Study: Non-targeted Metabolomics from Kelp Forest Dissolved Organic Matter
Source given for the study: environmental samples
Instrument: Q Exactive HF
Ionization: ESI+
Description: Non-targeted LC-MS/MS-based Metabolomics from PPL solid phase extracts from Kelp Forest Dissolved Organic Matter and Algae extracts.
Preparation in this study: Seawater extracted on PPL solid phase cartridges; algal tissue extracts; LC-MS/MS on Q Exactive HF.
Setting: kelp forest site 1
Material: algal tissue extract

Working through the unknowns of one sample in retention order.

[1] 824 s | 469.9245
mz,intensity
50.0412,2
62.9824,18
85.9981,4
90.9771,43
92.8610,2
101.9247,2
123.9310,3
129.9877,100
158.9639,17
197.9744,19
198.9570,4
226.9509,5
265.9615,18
Likely inorganic or metal-containing ion.

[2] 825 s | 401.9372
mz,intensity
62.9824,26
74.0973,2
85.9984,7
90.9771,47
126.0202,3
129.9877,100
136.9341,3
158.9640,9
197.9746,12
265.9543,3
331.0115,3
Likely inorganic or metal-containing ion.

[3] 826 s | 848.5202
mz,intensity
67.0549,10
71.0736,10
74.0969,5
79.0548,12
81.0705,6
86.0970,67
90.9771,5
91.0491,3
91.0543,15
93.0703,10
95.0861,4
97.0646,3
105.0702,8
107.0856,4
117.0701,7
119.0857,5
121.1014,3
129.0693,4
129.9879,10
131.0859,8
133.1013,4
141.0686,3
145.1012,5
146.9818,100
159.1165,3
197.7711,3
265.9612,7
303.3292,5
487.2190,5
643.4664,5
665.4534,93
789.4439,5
C48H76NNaO8P+; most likely C48H76NO8P as [M+Na]+. No structure assigned. Class: Glycerophospholipids.
Fragment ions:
  67.0549 = C5H7+
  74.0969 = C4H12N+
  79.0548 = C6H7+
  81.0705 = C6H9+
  86.0970 = C5H12N+
  91.0543 = C7H7+
  93.0703 = C7H9+
  95.0861 = C7H11+
  105.0702 = C8H9+
  107.0856 = C8H11+
  117.0701 = C9H9+
  119.0857 = C9H11+
  131.0859 = C10H11+
  133.1013 = C10H13+
  145.1012 = C11H13+
  146.9818 = C2H5NaO4P+
  665.4534 = C36H67NaO7P+

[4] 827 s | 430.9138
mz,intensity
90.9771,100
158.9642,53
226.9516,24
Reads as salt cluster ion (C6H6O12Na7+).

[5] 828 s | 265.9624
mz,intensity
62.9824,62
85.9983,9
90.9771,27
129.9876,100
Likely inorganic or metal-containing ion.

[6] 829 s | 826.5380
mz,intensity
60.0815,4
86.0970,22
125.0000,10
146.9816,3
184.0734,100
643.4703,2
Ion formula probably C46H78NNaO8P+. Class: Glycerophospholipids. Another ion of the same compound would help confirm this.
Fragment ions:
  60.0815 = C3H10N+
  86.0970 = C5H12N+

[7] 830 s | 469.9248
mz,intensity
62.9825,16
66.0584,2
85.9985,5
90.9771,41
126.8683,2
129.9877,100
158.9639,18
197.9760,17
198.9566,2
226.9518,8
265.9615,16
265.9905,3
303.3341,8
Likely inorganic or metal-containing ion.

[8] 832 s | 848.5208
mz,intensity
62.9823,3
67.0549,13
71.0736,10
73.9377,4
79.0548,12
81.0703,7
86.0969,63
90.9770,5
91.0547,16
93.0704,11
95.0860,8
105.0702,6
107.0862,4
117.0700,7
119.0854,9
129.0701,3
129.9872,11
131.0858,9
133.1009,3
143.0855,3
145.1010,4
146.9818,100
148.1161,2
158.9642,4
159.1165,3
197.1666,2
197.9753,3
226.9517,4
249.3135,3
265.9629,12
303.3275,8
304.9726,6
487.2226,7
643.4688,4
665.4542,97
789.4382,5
C48H76NNaO8P+; most likely C48H76NO8P as [M+Na]+. No structure assigned. Class: Glycerophospholipids.
Fragment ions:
  67.0549 = C5H7+
  79.0548 = C6H7+
  81.0703 = C6H9+
  86.0969 = C5H12N+
  91.0547 = C7H7+
  93.0704 = C7H9+
  95.0860 = C7H11+
  105.0702 = C8H9+
  107.0862 = C8H11+
  117.0700 = C9H9+
  119.0854 = C9H11+
  131.0858 = C10H11+
  146.9818 = C2H5NaO4P+
  487.2226 = C25H37NaO6P+
  643.4688 = C34H69NaO7P+

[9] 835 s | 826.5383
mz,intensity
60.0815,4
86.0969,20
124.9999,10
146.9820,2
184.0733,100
Ion formula probably C46H78NNaO8P+. Class: Glycerophospholipids. Another ion of the same compound would help confirm this.
Fragment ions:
  86.0969 = C5H12N+

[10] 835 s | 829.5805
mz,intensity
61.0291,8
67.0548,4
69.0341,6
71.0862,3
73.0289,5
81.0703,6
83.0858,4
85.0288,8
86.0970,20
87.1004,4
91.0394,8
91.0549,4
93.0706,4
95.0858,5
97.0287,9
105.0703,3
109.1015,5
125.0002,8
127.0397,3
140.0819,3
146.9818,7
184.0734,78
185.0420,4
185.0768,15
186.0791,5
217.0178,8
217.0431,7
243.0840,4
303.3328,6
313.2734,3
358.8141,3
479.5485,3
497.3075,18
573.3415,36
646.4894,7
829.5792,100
Low-mass fragments fit 109.1015 C8H13+, 97.0287 C5H5O2+, 95.0858 C7H11+, 91.0394 C3H7O3+, 86.0970 C5H12N+, 85.0288 C4H5O2+, 81.0703 C6H9+, 73.0289 C3H5O2+.

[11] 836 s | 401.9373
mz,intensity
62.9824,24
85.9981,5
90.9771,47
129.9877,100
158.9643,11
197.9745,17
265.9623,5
Likely inorganic or metal-containing ion.

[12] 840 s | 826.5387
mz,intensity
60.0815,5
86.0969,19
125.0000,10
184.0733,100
Ion formula probably C46H78NNaO8P+. Another ion of the same compound would help confirm this.
Fragment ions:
  60.0815 = C3H10N+
  86.0969 = C5H12N+

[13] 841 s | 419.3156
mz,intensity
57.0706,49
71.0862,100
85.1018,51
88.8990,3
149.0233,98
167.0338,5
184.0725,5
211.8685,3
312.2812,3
C26H43O4+; most likely C26H42O4 as [M+H]+. No structure assigned. Class: Benzene and substituted derivatives.
Ranked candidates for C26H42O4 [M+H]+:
  Diisononyl phthalate, CC(C)CCCCCCOC(=O)c1ccccc1C(=O)OCCCCCCC(C)C 0.30
  Bis(3,5,5-trimethylhexyl) phthalate, CC(CCOC(=O)c1ccccc1C(=O)OCCC(C)CC(C)(C)C)CC(C)(C)C 0.05
  bis(2,4-dimethylheptyl) benzene-1,2-dicarboxylate, CCCC(C)CC(C)COC(=O)c1ccccc1C(=O)OCC(C)CC(C)CCC 0.03
  not listed 0.62
Fragment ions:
  57.0706 = C4H9+
  71.0862 = C5H11+
  85.1018 = C6H13+
  149.0233 = C8H5O3+
  167.0338 = C8H7O4+

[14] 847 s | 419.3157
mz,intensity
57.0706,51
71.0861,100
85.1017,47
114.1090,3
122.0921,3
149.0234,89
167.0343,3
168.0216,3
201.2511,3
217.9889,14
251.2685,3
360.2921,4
C26H43O4+; most likely C26H42O4 as [M+H]+. No structure assigned. Class: Benzene and substituted derivatives.
Ranked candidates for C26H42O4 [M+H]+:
  Diisononyl phthalate, CC(C)CCCCCCOC(=O)c1ccccc1C(=O)OCCCCCCC(C)C 0.30
  Bis(3,5,5-trimethylhexyl) phthalate, CC(CCOC(=O)c1ccccc1C(=O)OCCC(C)CC(C)(C)C)CC(C)(C)C 0.05
  bis(2,4-dimethylheptyl) benzene-1,2-dicarboxylate, CCCC(C)CC(C)COC(=O)c1ccccc1C(=O)OCC(C)CC(C)CCC 0.03
  not listed 0.62
Fragment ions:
  57.0706 = C4H9+
  71.0861 = C5H11+
  85.1017 = C6H13+
  149.0234 = C8H5O3+

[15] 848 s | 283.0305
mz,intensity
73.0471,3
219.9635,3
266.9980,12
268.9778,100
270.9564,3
Likely inorganic or metal-containing ion.

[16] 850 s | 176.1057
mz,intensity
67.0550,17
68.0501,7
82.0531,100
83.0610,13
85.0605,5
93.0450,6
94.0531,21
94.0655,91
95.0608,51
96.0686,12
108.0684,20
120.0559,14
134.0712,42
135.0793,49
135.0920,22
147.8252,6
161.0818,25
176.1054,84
Low-mass fragments fit 135.0920 C8H11N2+, 134.0712 C7H8N3+, 120.0559 C6H6N3+, 94.0655 C6H8N+, 68.0501 C4H6N+.
